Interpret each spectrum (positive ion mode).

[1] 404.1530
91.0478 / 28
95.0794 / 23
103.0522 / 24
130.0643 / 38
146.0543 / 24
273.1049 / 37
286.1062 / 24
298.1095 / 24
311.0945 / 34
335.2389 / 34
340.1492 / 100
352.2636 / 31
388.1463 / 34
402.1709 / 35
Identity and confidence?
Low-mass fragments fit 130.0643 C9H8N+. Possible markers: 130.0643 (indole methylene). It comes off at 771 s.

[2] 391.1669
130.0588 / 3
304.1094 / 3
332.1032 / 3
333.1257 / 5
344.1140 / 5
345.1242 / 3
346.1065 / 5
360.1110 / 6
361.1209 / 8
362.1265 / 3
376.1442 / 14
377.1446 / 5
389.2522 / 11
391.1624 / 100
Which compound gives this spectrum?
Precursor loses C2H7N to 346.1065, C2H6O to 345.1242. It comes off at 776 s.

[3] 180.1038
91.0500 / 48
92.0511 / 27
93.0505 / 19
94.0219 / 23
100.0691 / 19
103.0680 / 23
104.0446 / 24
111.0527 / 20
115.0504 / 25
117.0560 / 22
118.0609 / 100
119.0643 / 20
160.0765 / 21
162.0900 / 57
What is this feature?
Best ion formula, uncertain: C10H14NO2+. A better scan would help confirm this. Some main peaks are unassigned, so the spectrum may be mixed. It comes off at 777 s.

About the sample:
Organism or sample type: Paracoccus homiensis
MS platform: micrOTOF-Q II
Method: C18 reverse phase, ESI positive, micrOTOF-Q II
Medium: A1 liquid medium
Material: bacterial culture extract
Extract: ethyl acetate
Insecticidal activity class: C
Study: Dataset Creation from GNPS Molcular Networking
Keywords: Marine, Bacteria
